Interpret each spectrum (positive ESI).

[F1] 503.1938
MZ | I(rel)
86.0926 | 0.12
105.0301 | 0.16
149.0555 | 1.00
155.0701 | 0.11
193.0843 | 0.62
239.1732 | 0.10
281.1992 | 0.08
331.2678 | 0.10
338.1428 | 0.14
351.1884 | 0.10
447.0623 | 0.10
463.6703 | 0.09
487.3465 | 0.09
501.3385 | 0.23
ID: The ion is C26H31O10+. A better scan would help confirm this. Some main peaks are unassigned, so the spectrum may be mixed. RT = 4.2 min

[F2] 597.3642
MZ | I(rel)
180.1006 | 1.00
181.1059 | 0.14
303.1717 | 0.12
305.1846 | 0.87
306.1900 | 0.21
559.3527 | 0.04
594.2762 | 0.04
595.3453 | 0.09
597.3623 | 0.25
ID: [M+H]+ of C33H48N4O6; best candidate, uncertain: Stercobilinogen, CCC1C(=O)NC(Cc2[nH]c(Cc3[nH]c(CC4NC(=O)C(C)C4CC)c(C)c3CCC(=O)O)c(CCC(=O)O)c2C)C1C. Likely class: Tetrapyrroles and derivatives. (p = 0.70). RT = 3.8 min.
Possible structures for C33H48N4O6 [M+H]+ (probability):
- Stercobilinogen, CCC1C(=O)NC(Cc2[nH]c(Cc3[nH]c(CC4NC(=O)C(C)C4CC)c(C)c3CCC(=O)O)c(CCC(=O)O)c2C)C1C (70%)
- something else (30%)
Peak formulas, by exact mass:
- 597.3623: precursor
- 305.1846: C17H25N2O3+
- 180.1006: C10H14NO2+

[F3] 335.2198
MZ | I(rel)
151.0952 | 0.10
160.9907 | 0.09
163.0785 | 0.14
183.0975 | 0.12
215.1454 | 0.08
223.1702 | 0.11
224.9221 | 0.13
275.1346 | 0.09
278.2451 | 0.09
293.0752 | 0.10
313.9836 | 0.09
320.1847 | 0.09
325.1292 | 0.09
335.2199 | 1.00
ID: Ion formula probably C18H32NaO4+. A better scan would help confirm this. RT = 3.9 min

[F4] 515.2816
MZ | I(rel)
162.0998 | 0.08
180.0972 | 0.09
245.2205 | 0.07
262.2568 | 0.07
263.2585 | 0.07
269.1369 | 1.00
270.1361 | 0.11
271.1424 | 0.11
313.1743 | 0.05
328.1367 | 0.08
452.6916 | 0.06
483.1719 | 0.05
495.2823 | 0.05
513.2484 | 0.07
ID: Likely dibutyl (s)-malate, CCCCOC(=O)CC(O)C(=O)OCCCC (C12H22O5, [2M+Na]+). This ion alone may not settle the call. (p = 0.70). RT = 3.9 min

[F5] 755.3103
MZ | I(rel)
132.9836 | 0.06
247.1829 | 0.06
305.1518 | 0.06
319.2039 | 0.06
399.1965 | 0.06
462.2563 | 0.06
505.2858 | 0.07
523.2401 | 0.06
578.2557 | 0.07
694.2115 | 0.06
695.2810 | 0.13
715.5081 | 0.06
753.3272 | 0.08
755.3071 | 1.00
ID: Ion formula probably C34H52NaO17+. A better scan would help confirm this. (p = 0.74). RT = 3.9 min.
Peak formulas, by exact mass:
- 755.3071: precursor
- 695.2810: C32H48NaO15+ loss of C2H4O2
- 523.2401: C23H39O13+

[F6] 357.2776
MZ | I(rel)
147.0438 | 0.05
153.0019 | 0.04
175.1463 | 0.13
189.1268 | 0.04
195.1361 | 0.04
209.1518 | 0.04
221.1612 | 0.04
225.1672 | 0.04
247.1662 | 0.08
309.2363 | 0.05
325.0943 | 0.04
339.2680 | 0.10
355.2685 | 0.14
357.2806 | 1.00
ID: The ion is C24H37O2+. A better scan would help confirm this. RT = 3.9 min

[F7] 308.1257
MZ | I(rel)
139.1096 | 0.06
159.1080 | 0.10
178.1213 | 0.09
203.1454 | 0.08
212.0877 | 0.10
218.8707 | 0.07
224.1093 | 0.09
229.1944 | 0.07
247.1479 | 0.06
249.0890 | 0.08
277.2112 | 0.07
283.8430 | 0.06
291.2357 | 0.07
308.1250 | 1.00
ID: The ion is C17H19NNaO3+. This ion alone may not settle the call. RT = 3.9 min

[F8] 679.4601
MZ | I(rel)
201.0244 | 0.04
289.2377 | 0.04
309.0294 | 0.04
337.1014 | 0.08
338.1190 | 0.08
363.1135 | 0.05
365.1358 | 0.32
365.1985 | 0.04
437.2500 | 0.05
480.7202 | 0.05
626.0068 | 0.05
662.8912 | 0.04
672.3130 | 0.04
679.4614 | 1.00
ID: Ion formula probably C33H68NaO12+. This ion alone may not settle the call. RT = 4.1 min

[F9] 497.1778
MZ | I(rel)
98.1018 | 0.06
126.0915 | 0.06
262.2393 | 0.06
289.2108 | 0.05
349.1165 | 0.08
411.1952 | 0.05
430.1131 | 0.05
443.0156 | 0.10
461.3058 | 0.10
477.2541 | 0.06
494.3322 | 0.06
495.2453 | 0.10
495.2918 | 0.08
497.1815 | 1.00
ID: The ion is C25H30NaO9+. A better scan would help confirm this. RT = 3.9 min

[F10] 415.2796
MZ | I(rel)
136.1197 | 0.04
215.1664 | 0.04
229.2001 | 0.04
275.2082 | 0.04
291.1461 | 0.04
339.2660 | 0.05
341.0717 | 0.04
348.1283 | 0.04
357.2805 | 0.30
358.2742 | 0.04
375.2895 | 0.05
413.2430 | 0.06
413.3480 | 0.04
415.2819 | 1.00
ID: Ion formula probably C24H40NaO4+. A better scan would help confirm this. RT = 4.1 min

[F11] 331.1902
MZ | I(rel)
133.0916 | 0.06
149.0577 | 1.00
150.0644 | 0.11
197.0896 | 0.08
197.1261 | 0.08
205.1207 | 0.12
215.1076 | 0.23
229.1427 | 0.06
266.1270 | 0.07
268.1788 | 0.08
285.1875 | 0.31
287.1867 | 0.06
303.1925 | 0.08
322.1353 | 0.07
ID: Ion C20H27O4+, likely [M+H]+ of C20H26O4; structure open. (p = 0.87). RT = 4.2 min.
Possible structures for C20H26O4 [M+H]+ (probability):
- Carnosol, CC(C)c1cc2c(c(O)c1O)C13CCCC(C)(C)C1CC2OC3=O (26%)
- CC(C)c1cc(O)c2c(c1O)C1CC3C(C)(C)CCCC23C(=O)O1 (5%)
- something else (69%)
Peak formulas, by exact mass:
- 303.1925: C19H27O3+ loss of CO
- 229.1427: C12H21O4+ loss of C8H6
- 215.1076: C14H15O2+ loss of C6H12O2
- 205.1207: C13H17O2+ loss of C7H10O2
- 149.0577: C9H9O2+ loss of C11H18O2

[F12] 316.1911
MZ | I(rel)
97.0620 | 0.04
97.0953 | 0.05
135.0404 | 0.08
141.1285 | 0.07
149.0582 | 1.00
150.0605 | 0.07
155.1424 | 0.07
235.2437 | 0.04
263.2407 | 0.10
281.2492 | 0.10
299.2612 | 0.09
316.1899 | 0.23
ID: Ion formula probably C19H26NO3+. A better scan would help confirm this. (p = 0.73). RT = 4.3 min.
Possible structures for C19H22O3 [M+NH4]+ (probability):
- 2-(4-tert-butylphenoxy)ethyl benzoate, CC(C)(C)c1ccc(OCCOC(=O)c2ccccc2)cc1 (26%)
- something else (74%)
Peak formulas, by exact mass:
- 316.1899: precursor
- 155.1424: C10H19O+ loss of C9H7NO2
- 149.0582: C9H9O2+ loss of C10H17NO

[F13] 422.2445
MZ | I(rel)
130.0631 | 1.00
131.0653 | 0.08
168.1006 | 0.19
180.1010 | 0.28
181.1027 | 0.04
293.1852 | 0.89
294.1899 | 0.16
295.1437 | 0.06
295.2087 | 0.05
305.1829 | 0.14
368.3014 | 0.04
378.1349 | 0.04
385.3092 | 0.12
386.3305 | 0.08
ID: Ion C25H32N3O3+, likely [M+H]+ of C25H31N3O3; structure open. (p = 0.85). RT = 3.6 min.
Peak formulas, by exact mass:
- 305.1829: C17H25N2O3+ loss of C8H7N
- 293.1852: C16H25N2O3+ loss of C9H7N
- 180.1010: C10H14NO2+
- 168.1006: C9H14NO2+
- 130.0631: C9H8N+

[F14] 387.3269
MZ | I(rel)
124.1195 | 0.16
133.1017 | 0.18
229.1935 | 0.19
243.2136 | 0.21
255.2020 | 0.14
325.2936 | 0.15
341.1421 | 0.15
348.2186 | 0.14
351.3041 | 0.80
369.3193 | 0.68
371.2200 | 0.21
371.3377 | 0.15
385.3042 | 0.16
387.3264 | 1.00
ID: Ion formula probably C26H43O2+. Some main peaks are unassigned, so the spectrum may be mixed. RT = 4.1 min

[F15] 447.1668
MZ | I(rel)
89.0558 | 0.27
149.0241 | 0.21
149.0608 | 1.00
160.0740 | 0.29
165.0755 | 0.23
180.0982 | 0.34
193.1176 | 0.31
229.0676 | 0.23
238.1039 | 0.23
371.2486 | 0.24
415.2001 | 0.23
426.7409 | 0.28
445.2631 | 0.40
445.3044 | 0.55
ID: Ion formula probably C23H27O9+. A better scan would help confirm this. Some main peaks are unassigned, so the spectrum may be mixed. RT = 3.7 min

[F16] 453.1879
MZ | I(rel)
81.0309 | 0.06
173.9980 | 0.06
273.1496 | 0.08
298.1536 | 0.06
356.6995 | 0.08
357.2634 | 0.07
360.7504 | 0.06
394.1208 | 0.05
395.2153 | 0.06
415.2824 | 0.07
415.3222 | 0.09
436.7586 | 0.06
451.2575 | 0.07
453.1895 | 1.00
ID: Ion formula probably C24H30NaO7+. This ion alone may not settle the call. RT = 4.1 min

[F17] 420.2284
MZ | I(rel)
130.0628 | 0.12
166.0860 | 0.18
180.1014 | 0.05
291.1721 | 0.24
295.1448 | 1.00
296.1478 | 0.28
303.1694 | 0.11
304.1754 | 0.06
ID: Ion formula probably C25H30N3O3+. (p = 0.61). RT = 3.6 min.
Peak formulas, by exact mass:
- 303.1694: C17H23N2O3+ loss of C8H7N
- 180.1014: C10H14NO2+
- 166.0860: C9H12NO2+

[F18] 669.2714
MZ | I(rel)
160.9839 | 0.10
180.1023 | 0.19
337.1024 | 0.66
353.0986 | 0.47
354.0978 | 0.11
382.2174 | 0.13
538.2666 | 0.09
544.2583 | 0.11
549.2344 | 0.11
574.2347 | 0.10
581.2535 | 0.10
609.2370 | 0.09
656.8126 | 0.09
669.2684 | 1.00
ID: Formula: undetermined. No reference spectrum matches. RT = 3.8 min

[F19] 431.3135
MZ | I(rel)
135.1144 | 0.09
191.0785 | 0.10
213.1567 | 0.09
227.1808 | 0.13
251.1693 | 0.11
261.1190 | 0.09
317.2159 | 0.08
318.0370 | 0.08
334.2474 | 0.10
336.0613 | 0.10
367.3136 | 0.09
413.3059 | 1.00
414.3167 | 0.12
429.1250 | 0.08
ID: Ion formula probably C27H43O4+. A better scan would help confirm this. (p = 0.75). RT = 3.8 min.
Peak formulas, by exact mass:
- 413.3059: C27H41O3+ loss of H2O
- 227.1808: C17H23+

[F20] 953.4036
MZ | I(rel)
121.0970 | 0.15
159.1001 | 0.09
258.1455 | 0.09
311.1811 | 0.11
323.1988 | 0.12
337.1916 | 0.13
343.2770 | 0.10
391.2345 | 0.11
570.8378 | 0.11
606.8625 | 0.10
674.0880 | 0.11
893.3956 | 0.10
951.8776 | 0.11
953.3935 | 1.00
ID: Ion formula probably C44H66NaO21+. A better scan would help confirm this. (p = 0.79). RT = 4.1 min.
Peak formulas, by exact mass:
- 953.3935: precursor
- 159.1001: C8H15O3+

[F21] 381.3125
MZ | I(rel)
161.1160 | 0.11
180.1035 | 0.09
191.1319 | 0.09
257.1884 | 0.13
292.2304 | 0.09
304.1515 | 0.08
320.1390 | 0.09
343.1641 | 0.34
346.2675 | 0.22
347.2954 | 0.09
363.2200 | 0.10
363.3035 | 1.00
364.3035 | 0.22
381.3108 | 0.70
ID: Ion formula probably C22H41N2O3+. A better scan would help confirm this. RT = 3.7 min

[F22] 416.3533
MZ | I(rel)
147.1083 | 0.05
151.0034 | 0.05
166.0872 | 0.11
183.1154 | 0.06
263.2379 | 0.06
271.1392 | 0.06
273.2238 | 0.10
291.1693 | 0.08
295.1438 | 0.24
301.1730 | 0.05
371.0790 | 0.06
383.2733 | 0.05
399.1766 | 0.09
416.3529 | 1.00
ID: Ion formula probably C27H46NO2+. RT = 3.6 min

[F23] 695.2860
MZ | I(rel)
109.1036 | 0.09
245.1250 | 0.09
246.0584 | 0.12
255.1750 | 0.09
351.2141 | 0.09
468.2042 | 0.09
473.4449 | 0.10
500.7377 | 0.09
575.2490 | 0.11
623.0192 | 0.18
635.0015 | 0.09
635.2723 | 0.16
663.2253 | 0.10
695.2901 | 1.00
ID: Ion formula probably C32H48NaO15+. A better scan would help confirm this. RT = 3.9 min

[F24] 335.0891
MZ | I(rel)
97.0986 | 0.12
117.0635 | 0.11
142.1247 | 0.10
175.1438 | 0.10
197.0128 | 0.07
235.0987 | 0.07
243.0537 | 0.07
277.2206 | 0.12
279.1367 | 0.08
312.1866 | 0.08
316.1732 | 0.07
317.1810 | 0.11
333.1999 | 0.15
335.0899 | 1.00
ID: Ion formula probably C18H16NaO5+. This ion alone may not settle the call. RT = 3.9 min

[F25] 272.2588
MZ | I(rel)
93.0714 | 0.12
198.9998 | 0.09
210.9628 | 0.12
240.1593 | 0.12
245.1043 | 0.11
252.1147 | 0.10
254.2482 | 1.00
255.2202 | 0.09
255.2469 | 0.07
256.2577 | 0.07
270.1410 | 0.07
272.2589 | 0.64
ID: Ion formula probably C16H34NO2+. A better scan would help confirm this. (p = 0.90). RT = 3.9 min.
Peak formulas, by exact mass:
- 272.2589: precursor
- 254.2482: C16H32NO+ loss of H2O

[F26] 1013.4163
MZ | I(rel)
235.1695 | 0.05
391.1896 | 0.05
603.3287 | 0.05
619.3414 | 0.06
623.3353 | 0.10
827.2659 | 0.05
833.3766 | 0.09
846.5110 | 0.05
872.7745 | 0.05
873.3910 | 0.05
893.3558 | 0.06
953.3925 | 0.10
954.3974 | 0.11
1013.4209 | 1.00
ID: Ion formula probably C46H70NaO23+. A better scan would help confirm this. (p = 0.72). RT = 4.1 min.
Peak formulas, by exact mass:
- 1013.4209: precursor
- 953.3925: C44H66NaO21+ loss of C2H4O2
- 235.1695: C15H23O2+

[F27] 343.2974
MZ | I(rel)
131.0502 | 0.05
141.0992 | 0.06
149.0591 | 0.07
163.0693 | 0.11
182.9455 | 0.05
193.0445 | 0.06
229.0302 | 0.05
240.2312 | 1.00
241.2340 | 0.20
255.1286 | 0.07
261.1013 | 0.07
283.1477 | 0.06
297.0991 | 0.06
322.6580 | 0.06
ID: Ion formula probably C19H39N2O3+. Likely class: Carboxylic acids and derivatives. A better scan would help confirm this. (p = 0.90). RT = 3.7 min.
Peak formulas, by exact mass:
- 240.2312: C15H30NO+ loss of C4H9NO2
- 149.0591: C9H9O2+ loss of C10H30N2O
- 131.0502: C9H7O+

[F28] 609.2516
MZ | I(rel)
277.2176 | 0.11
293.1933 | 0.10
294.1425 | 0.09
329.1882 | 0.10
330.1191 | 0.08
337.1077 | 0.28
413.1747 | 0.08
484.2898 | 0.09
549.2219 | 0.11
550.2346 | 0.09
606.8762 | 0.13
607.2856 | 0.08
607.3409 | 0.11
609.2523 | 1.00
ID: Ion formula probably C28H42NaO13+. A better scan would help confirm this. RT = 3.7 min

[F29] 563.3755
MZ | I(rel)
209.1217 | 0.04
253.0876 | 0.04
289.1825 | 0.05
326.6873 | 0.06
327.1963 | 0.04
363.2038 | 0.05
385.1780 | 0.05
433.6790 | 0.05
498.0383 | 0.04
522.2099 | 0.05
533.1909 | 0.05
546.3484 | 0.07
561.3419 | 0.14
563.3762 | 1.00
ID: Ion formula probably C27H56NaO10+. This ion alone may not settle the call. RT = 3.8 min

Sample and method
Organism or sample type: Homo sapiens
Instrument: maXis
Sample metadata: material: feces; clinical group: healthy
Dataset: DrugMetabolism
Tags: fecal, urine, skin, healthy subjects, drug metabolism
